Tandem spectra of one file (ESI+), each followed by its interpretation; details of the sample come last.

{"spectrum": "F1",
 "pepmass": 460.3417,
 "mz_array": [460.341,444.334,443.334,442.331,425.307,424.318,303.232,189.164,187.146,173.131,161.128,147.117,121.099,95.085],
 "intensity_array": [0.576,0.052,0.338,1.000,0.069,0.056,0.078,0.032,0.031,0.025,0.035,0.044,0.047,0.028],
 "label": ["C28H46NO4+ (precursor)","","","C28H44NO3+ loss of H2O","","C28H42NO2+ loss of 2 H2O","","","","","","","",""]}
ID: Ion C28H46NO4+, likely [M+H]+ of C28H45NO4; structure open. (p = 0.80). RT 371 s.

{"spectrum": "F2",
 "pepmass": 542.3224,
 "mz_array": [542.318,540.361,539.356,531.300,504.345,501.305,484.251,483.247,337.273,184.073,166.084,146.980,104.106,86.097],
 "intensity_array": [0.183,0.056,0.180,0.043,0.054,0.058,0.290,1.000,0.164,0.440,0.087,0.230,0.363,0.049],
 "label": ["C26H50NNaO7P+ (precursor)","","","","","","","C23H41NaO7P+ loss of C3H9N","C21H37O3+","","C7H13NNaO2+","C2H5NaO4P+","C5H14NO+","C5H12N+"]}
ID: Ion C26H50NNaO7P+, likely [M+Na]+ of C26H50NO7P; structure open. (p = 0.95). RT 377 s.

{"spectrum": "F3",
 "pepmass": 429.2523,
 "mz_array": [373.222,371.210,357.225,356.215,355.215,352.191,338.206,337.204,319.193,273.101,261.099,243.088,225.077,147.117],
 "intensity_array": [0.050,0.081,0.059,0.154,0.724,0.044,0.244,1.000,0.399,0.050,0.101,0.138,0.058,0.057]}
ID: Fragments with one fitting formula: 147.117 C11H15+. Candidate ion formulas, none certain: C20H37N4O4S+, score 0.08. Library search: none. RT 406 s.

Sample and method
Organism or sample type: Mus musculus
MS platform: maXis
Study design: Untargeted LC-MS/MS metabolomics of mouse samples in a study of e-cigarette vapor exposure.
Extract: methanol
Method: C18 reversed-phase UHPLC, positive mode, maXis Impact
Data set: SEED - - E-cig
